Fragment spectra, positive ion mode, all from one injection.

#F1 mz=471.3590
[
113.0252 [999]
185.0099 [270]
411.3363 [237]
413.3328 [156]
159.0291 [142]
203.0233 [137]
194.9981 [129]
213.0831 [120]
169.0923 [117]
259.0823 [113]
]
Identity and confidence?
Neutral losses: C2H4O2 to 411.3363. Low-mass fragments fit 113.0252 C5H5O3+. Retention 8.0 min.

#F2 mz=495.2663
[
495.2664 [999] (C30H40O4P+ (precursor))
439.2043 [400] (C26H32O4P+ (loss of C4H8))
493.3402 [391]
441.2174 [216] (C26H34O4P+ (loss of C4H6))
383.1431 [133] (C22H24O4P+)
385.1565 [80] (C22H26O4P+)
440.2067 [75]
101.0630 [33]
133.0889 [33]
442.2198 [30]
]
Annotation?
Ion C30H40O4P+, likely [M+H]+ of C30H39O4P; structure open. This scan alone may not settle the call. Retention 8.1 min.
Chance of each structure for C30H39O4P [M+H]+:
  tris(4-tert-butylphenyl) phosphate, CC(C)(C)c1ccc(OP(=O)(Oc2ccc(C(C)(C)C)cc2)Oc2ccc(C(C)(C)C)cc2)cc1 (33%)
  tris[4-(2-methylpropyl)phenyl] phosphate, CC(C)Cc1ccc(OP(=O)(Oc2ccc(CC(C)C)cc2)Oc2ccc(CC(C)C)cc2)cc1 (10%)
  none of these (57%)

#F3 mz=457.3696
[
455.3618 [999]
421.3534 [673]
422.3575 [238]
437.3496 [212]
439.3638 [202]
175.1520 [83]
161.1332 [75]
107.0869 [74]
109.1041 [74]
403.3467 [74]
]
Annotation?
Low-mass fragments fit 107.0869 C8H11+. Retention 8.1 min.

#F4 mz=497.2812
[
497.2818 [999] (C28H43NaO4P+ (precursor))
441.2180 [476] (C24H35NaO4P+ (loss of C4H8))
385.1533 [219] (C20H27NaO4P+)
494.5713 [131]
442.2229 [128]
495.2687 [126]
295.2320 [74]
495.5741 [74]
495.3777 [71]
365.2007 [71]
]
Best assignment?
Tentatively bis(2,4-ditert-butylphenyl) hydrogen phosphate, CC(C)(C)c1ccc(OP(=O)(O)Oc2ccc(C(C)(C)C)cc2C(C)(C)C)c(C(C)(C)C)c1 (C28H43O4P, [M+Na]+). Class: Organic phosphoric acids and derivatives. Another ion of the same compound would help confirm this. Retention 8.2 min.

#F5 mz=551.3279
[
551.3282 [999] (C33H44FN2O4+ (precursor))
477.2531 [102] (C29H34FN2O3+ (loss of C4H10O))
449.2583 [90]
549.3105 [85]
451.2724 [53]
495.2624 [44] (C29H36FN2O4+ (loss of C4H8))
478.2601 [38]
493.2511 [22] (C29H34FN2O4+ (loss of C4H10))
450.2589 [20]
496.2655 [14]
]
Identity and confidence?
Tentative composition C33H44FN2O4+. This scan alone may not settle the call. Retention 8.4 min.
Chance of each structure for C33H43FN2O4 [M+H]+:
  Cc1nc2c(cc(C3CCC(C)(C)CC3)n2C)c(-c2cc(F)c3c(c2C)CCCO3)c1C(OC(C)(C)C)C(=O)O (27%)
  none of these (73%)

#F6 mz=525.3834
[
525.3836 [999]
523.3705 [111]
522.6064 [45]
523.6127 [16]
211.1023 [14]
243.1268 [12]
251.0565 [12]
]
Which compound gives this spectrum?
Tentative composition C28H54NaO7+. This scan alone may not settle the call. Retention 8.5 min.

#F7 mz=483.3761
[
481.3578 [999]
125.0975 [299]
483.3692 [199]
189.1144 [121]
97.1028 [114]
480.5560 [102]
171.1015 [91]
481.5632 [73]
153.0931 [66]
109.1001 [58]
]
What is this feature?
Tentative composition C30H52NaO3+. This scan alone may not settle the call. Some main peaks are unassigned, so the spectrum may be mixed. Retention 8.6 min.

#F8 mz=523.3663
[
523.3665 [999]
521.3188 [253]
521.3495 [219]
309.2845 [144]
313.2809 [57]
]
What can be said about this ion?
Tentative composition C28H52NaO7+. This scan alone may not settle the call. Retention 8.6 min.

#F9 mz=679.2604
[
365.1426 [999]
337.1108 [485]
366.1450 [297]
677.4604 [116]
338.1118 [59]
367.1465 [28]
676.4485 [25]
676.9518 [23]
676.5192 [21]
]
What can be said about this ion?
Ranked ion formulas (unconfirmed): C33H43O15+, score 0.34. Retention 8.7 min.

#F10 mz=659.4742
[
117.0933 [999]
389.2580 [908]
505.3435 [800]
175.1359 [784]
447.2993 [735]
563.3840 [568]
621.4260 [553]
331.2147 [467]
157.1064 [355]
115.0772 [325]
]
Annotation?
Low-mass fragments fit 115.0772 C6H11O2+. Retention 8.8 min.

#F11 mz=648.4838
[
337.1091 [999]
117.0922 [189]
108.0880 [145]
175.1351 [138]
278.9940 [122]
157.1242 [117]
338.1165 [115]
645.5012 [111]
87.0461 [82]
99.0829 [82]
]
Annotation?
Low-mass fragments fit 157.1242 C9H17O2+, 87.0461 C4H7O2+. Retention 8.8 min.

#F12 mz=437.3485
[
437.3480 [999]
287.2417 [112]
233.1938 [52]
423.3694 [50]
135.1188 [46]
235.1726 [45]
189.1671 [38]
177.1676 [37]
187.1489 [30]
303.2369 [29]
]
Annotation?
Low-mass fragments fit 135.1188 C10H15+. Retention 8.9 min.

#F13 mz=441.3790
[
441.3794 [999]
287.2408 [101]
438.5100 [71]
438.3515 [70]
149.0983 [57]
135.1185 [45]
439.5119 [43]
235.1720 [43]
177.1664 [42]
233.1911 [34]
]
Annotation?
Low-mass fragments fit 135.1185 C10H15+. Retention 8.9 min.

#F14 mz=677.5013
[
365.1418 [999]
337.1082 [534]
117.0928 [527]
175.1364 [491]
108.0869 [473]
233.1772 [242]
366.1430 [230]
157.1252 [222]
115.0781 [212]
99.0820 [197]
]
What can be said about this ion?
Tentative composition C37H70N2NaO7+. This scan alone may not settle the call. Retention 9.0 min.

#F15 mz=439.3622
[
439.3636 [999]
287.2403 [74] (C20H31O+)
149.0977 [60] (C10H13O+)
137.1356 [50]
233.1944 [48]
149.1343 [40] (C11H17+)
109.1026 [36] (C8H13+)
437.3450 [36]
191.1837 [33]
269.2264 [33] (C20H29+)
]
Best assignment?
Ion C30H47O2+, likely [M+H]+ of C30H46O2; structure open. Class: Prenol lipids. This scan alone may not settle the call. Retention 9.1 min.
Chance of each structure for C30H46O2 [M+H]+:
  CC1(CO)CCC2(C)CCC3(C)C(=CC(=O)C4C5(C)CC=CC(C)(C)C5CCC43C)C2C1 (6%)
  CC1CCC2(C)CCC3(C)C(=CC(=O)C4C5(C)CCC(=O)C(C)(C)C5CCC43C)C2C1C (5%)
  Olean-12-ene-3,11-dione, CC1(C)CCC2(C)CCC3(C)C(=CC(=O)C4C5(C)CCC(=O)C(C)(C)C5CCC43C)C2C1 (5%)
  none of these (84%)

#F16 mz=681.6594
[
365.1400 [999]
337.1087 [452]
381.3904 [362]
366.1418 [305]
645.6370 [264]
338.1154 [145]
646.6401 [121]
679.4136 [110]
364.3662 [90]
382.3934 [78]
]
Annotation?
Tentative composition C42H85N2O4+. This scan alone may not settle the call. Retention 9.1 min.

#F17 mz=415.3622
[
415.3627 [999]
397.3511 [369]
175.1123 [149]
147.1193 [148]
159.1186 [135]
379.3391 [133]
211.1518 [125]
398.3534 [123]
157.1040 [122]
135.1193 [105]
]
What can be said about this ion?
Tentative composition C28H47O2+. This scan alone may not settle the call. Retention 9.1 min.

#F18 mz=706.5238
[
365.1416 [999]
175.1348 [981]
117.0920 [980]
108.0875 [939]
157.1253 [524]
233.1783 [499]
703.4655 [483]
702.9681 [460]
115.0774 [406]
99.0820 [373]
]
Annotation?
Tentative composition C41H73NO6P+. Another ion of the same compound would help confirm this. Retention 9.2 min.

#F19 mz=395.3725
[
145.1032 [999] (C11H13+)
159.1193 [720]
395.3708 [685] (C29H47+ (precursor))
147.1194 [490]
133.1034 [366]
173.1346 [255] (C13H17+)
131.0873 [252] (C10H11+)
157.1034 [207]
105.0722 [203]
95.0863 [189] (C7H11+)
]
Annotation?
Tentative composition C29H47+. This scan alone may not settle the call. Retention 9.2 min.
Chance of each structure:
  Ikshusterol, CCC(CCC(C)C1CCC2C3C(O)C=C4CC(O)CCC4(C)C3CCC12C)C(C)C as [M+H-2H2O]+ (13%)
  Stigmast-4-ene-3,6-diol, CCC(CCC(C)C1CCC2C3CC(O)C4=CC(O)CCC4(C)C3CCC12C)C(C)C as [M+H-2H2O]+ (3%)
  CCC(CCC(C)C1CCC2C3C=CC4=CC=CCC4(C)C3CCC12C)C(C)C as [M+H]+ (3%)
  none of these (81%)

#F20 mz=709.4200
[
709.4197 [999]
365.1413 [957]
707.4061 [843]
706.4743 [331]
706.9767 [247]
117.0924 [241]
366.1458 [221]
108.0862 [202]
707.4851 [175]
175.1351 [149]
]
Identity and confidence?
No annotation. Retention 9.3 min.

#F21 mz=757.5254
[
757.5262 [999] (C42H75N2NaO6P+ (precursor))
447.2953 [18]
505.3407 [16]
389.2558 [15]
117.0914 [14] (C6H13O2+)
563.3835 [12]
175.1343 [11]
621.4208 [10]
186.1263 [9]
737.5164 [9]
]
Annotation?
Tentative composition C42H75N2NaO6P+. Another ion of the same compound would help confirm this. Retention 9.4 min.

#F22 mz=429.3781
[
429.3779 [999] (C29H49O2+ (precursor))
411.3673 [213] (C29H47O+ (loss of H2O))
175.1135 [164] (C12H15O+)
393.3568 [94] (C29H45+ (loss of 2 H2O))
412.3702 [81]
157.1040 [70]
159.1189 [65] (C12H15+)
147.1184 [59] (C11H15+)
135.1186 [57] (C10H15+)
95.0875 [56] (C7H11+)
]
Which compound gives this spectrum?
Tentatively CCC(CCC(C)C1CCC2C3C(=O)C=C4CC(O)CCC4(C)C3CCC12C)C(C)C or a related isomer (C29H48O2, [M+H]+). Class: Steroids and steroid derivatives. Retention 9.4 min.
Chance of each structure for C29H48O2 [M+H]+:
  CCC(CCC(C)C1CCC2C3C(=O)C=C4CC(O)CCC4(C)C3CCC12C)C(C)C (34%)
  CCC(CCC(C)C1CCC2C3C(C=O)=C4CC(O)CCC4(C)C3CCC12C)C(C)C (8%)
  Stigmastane-3,6-dione, CCC(CCC(C)C1CCC2C3CC(=O)C4CC(=O)CCC4(C)C3CCC12C)C(C)C (4%)
  none of these (54%)

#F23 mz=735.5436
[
117.0927 [999] (C6H13O2+)
175.1349 [878]
108.0870 [822]
115.0767 [578] (C6H11O2+)
137.1089 [501]
157.1262 [389]
87.0449 [359] (C4H7O2+)
233.1785 [359]
99.0822 [293] (C6H11O+)
166.1300 [229]
]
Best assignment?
Tentative composition C42H76N2O6P+. This scan alone may not settle the call. Retention 9.4 min.

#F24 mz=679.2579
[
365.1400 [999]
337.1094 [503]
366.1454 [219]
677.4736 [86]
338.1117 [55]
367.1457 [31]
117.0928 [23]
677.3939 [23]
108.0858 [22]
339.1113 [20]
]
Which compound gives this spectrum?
Ranked ion formulas (unconfirmed): C33H43O15+, score 0.29; C31H44NaO15+, score 0.12. Retention 9.5 min.

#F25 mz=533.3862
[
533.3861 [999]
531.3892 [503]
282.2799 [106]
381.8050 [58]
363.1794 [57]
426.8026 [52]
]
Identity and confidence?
Tentative composition C30H54NaO6+. Another ion of the same compound would help confirm this. Retention 9.5 min.

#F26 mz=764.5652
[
117.0927 [999] (C6H13O2+)
108.0873 [950]
175.1348 [937] (C9H19O3+)
115.0763 [488] (C6H11O2+)
157.1246 [460]
137.1085 [444]
233.1776 [427]
87.0448 [342] (C4H7O2+)
99.0819 [316] (C6H11O+)
166.1306 [183]
]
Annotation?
A weak lead: PC O-36:6, C44H78NO7P, [M+H]+. This scan alone may not settle the call. Retention 9.6 min.

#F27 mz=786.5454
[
786.5455 [999] (C44H78NNaO7P+ (precursor))
505.3407 [17]
621.4247 [15]
563.3828 [14]
447.2954 [13]
679.4705 [12]
389.2561 [11]
117.0927 [10] (C6H13O2+)
737.5062 [9]
175.1355 [8]
]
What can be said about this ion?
Probably PC O-36:6, C44H78NO7P, as [M+Na]+. Another ion of the same compound would help confirm this. Retention 9.6 min.

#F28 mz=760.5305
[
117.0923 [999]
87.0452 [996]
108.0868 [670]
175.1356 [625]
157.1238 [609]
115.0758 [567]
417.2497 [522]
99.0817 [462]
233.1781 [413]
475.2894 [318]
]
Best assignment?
Low-mass fragments fit 87.0452 C4H7O2+. Retention 9.7 min.

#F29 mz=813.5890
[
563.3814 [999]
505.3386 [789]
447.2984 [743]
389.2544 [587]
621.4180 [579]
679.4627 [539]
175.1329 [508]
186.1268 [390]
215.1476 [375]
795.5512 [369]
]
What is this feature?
No confident match or formula. Retention 9.8 min.

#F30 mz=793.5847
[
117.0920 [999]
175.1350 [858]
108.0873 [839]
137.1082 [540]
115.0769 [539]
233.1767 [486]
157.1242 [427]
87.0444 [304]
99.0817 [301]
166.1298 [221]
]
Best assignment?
Low-mass fragments fit 157.1242 C9H17O2+, 137.1082 C8H13N2+, 87.0444 C4H7O2+. Retention 9.8 min.

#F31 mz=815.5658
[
815.5657 [999] (C46H81NaO8P+ (precursor))
447.2978 [17]
389.2567 [16]
505.3387 [15] (C28H51NaO4P+)
679.4670 [15]
737.5131 [14]
563.3813 [14]
117.0917 [13] (C6H13O2+)
186.1262 [13]
621.4174 [13]
]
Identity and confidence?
Tentative composition C46H81NaO8P+. Another ion of the same compound would help confirm this. Retention 9.8 min.

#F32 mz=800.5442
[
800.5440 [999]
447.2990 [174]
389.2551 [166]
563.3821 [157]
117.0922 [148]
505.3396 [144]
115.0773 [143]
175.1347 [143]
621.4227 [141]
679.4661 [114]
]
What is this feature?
Low-mass fragments fit 115.0773 C6H11O2+. Retention 9.9 min.

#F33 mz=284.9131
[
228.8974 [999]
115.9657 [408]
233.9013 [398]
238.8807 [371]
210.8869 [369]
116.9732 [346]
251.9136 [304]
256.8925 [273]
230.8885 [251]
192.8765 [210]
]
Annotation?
Reads as inorganic or metal-containing ion. Retention 10.1 min.

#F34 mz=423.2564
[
180.9920 [999] (C4H6O6P+)
162.9805 [358] (C4H4O5P+)
152.9982 [322]
149.1338 [312] (C11H17+)
109.1034 [252]
133.1006 [171] (C10H13+)
199.0005 [158] (C4H8O7P+)
135.1178 [155] (C10H15+)
121.1010 [146] (C9H13+)
147.1179 [140] (C11H15+)
]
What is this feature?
Ion C20H40O7P+, likely [M+H]+ of C20H39O7P; structure open. This scan alone may not settle the call. Retention 10.1 min.
Chance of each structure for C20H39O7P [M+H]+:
  dibutyl 2-dibutoxyphosphorylbutanedioate, CCCCOC(=O)CC(C(=O)OCCCC)P(=O)(OCCCC)OCCCC (26%)
  (1,4-dioctoxy-1,4-dioxobutan-2-yl)phosphonic acid, CCCCCCCCOC(=O)CC(C(=O)OCCCCCCCC)P(=O)(O)O (10%)
  none of these (64%)

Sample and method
Organism or sample type: Homo sapiens
Mass spectrometer: maXis
Preparation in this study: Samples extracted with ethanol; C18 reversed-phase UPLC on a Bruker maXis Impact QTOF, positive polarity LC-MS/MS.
Clinical group: healthy late preterm infant
Method: C18 RP-UPLC maXis Impact positive mode
Material: skin swab
Keywords: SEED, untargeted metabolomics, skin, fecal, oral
